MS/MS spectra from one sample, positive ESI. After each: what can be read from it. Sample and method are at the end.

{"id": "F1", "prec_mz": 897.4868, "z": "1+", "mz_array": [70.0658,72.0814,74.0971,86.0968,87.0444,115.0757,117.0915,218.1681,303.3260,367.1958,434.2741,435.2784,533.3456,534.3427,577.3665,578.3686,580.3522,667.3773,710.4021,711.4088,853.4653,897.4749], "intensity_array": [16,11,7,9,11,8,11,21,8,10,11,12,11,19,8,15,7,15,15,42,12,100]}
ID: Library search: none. No confident formula. Small ions: 117.0915 C6H13O2+, 115.0757 C6H11O2+, 87.0444 C4H7O2+, 86.0968 C5H12N+, 74.0971 C4H12N+, 72.0814 C4H10N+, 70.0658 C4H8N+. It comes off at 0.4 min.

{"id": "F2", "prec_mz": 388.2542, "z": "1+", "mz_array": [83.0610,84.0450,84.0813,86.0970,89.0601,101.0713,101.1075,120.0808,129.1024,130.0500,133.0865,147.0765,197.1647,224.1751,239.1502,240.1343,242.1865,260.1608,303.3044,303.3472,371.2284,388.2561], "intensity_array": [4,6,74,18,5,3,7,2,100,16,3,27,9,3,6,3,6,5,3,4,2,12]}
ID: Likely formula C17H33N5O5 ([M+H]+, ion C17H34N5O5+). Likely class: Polypeptides. Estimated probability 0.98. It comes off at 0.4 min.
Peak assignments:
  84.0450 C4H6NO+
  84.0813 C5H10N+
  86.0970 C5H12N+
  101.1075 C5H13N2+
  129.1024 C6H13N2O+
  130.0500 C5H8NO3+
  147.0765 C5H11N2O3+
  197.1647 C11H21N2O+ (C6H13N3O4 lost)
  239.1502 C11H19N4O2+ (C6H15NO3 lost)
  242.1865 C12H24N3O2+ (C5H10N2O3 lost)
  260.1608 C11H22N3O4+ (C6H12N2O lost)
  388.2561 C17H34N5O5+ precursor
Ranked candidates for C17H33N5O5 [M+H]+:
  Lys-Leu-Gln, CC(C)CC(NC(=O)C(N)CCCCN)C(=O)NC(CCC(N)=O)C(=O)O, p=0.14
  Lys-Ile-Gln, CCC(C)C(NC(=O)C(N)CCCCN)C(=O)NC(CCC(N)=O)C(=O)O, p=0.04
  other, p=0.82

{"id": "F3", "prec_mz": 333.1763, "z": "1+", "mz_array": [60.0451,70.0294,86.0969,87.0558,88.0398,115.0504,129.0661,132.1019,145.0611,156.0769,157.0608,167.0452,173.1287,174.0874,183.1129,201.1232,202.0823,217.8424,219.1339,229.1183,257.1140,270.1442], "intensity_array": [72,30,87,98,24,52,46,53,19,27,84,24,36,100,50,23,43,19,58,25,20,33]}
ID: Likely formula C13H24N4O6 ([M+H]+, ion C13H25N4O6+). Likely class: Polypeptides. Estimated probability 0.99. It comes off at 0.4 min.
Peak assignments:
  60.0451 C2H6NO+
  70.0294 C3H4NO+
  86.0969 C5H12N+
  87.0558 C3H7N2O+
  88.0398 C3H6NO2+
  115.0504 C4H7N2O2+
  129.0661 C5H9N2O2+
  132.1019 C6H14NO2+
  145.0611 C5H9N2O3+ (C8H16N2O3 lost)
  156.0769 C6H10N3O2+ (C7H15NO4 lost)
  157.0608 C6H9N2O3+ (C7H16N2O3 lost)
  167.0452 C7H7N2O3+ (C6H18N2O3 lost)
  173.1287 C8H17N2O2+ (C5H8N2O4 lost)
  174.0874 C6H12N3O3+ (C7H13NO3 lost)
  183.1129 C9H15N2O2+ (C4H10N2O4 lost)
  201.1232 C9H17N2O3+ (C4H8N2O3 lost)
  202.0823 C7H12N3O4+ (C6H13NO2 lost)
  219.1339 C9H19N2O4+ (C4H6N2O2 lost)
  229.1183 C10H17N2O4+ (C3H8N2O2 lost)
  257.1140 C11H17N2O5+ (C2H8N2O lost)
Ranked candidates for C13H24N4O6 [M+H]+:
  Asn-Ser-Leu, CC(C)CC(NC(=O)C(CO)NC(=O)C(N)CC(N)=O)C(=O)O, p=0.21
  other, p=0.79

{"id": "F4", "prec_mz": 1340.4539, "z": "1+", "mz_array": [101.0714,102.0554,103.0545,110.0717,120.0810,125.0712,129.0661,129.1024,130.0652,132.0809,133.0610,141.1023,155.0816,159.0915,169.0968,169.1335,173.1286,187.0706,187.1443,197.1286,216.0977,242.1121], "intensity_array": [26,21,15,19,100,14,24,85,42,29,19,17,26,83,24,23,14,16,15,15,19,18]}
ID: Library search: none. No confident formula. Small ions: 173.1286 C8H17N2O2+, 169.1335 C9H17N2O+, 155.0816 C7H11N2O2+, 141.1023 C7H13N2O+, 132.0809 C9H10N+, 130.0652 C9H8N+, 129.1024 C6H13N2O+, 129.0661 C5H9N2O2+, 125.0712 C6H9N2O+, 120.0810 C8H10N+, 110.0717 C5H8N3+, 103.0545 C8H7+, 102.0554 C4H8NO2+, 101.0714 C4H9N2O+. It comes off at 0.3 min.

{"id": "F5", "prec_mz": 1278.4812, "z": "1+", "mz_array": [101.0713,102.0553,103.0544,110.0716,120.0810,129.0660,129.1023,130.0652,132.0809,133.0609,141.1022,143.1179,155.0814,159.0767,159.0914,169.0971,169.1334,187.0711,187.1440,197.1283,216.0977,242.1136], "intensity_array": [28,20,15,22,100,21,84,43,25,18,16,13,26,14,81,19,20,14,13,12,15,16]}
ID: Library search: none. No confident formula. Small ions: 169.0971 C8H13N2O2+, 159.0767 C6H11N2O3+, 143.1179 C7H15N2O+, 141.1022 C7H13N2O+, 132.0809 C9H10N+, 130.0652 C9H8N+, 129.1023 C6H13N2O+, 129.0660 C5H9N2O2+, 120.0810 C8H10N+, 110.0716 C5H8N3+, 103.0544 C8H7+, 102.0553 C4H8NO2+, 101.0713 C4H9N2O+. It comes off at 0.4 min.

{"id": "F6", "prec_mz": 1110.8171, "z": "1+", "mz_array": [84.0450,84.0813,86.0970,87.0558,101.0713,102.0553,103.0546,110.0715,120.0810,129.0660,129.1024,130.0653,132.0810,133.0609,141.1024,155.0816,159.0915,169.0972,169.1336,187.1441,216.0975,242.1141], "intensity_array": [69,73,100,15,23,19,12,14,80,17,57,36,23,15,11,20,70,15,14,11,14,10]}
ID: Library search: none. No confident formula. Small ions: 169.1336 C9H17N2O+, 169.0972 C8H13N2O2+, 155.0816 C7H11N2O2+, 141.1024 C7H13N2O+, 132.0810 C9H10N+, 130.0653 C9H8N+, 129.1024 C6H13N2O+, 129.0660 C5H9N2O2+, 120.0810 C8H10N+, 110.0715 C5H8N3+, 103.0546 C8H7+, 102.0553 C4H8NO2+, 101.0713 C4H9N2O+, 87.0558 C3H7N2O+, 86.0970 C5H12N+, 84.0813 C5H10N+, 84.0450 C4H6NO+. It comes off at 0.4 min.

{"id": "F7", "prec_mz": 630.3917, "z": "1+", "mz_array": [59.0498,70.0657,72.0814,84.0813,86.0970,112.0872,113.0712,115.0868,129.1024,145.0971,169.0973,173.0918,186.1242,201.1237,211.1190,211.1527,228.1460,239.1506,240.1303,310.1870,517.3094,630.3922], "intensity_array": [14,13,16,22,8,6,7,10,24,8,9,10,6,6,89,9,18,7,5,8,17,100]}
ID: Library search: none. No confident formula. Small ions: 169.0973 C8H13N2O2+, 145.0971 C6H13N2O2+, 129.1024 C6H13N2O+, 115.0868 C5H11N2O+, 113.0712 C5H9N2O+, 112.0872 C5H10N3+, 86.0970 C5H12N+, 84.0813 C5H10N+, 72.0814 C4H10N+, 70.0657 C4H8N+. It comes off at 0.4 min.

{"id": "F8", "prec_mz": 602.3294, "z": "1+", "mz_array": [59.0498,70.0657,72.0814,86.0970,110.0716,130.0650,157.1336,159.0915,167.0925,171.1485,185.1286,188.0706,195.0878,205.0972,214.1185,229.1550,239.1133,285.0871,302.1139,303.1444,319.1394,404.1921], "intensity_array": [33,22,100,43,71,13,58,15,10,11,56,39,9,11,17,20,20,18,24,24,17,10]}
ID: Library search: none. No confident formula. Small ions: 157.1336 C8H17N2O+, 130.0650 C9H8N+, 110.0716 C5H8N3+, 86.0970 C5H12N+, 72.0814 C4H10N+, 70.0657 C4H8N+. It comes off at 0.4 min.

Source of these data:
Organism: Rivularia sp.
Acquired on: Q Exactive HF
Material: cyanobacterial biofilm crude extract
Title: Native Metabolomics - Chymotrypsin Binding Validation Experiments
MassIVE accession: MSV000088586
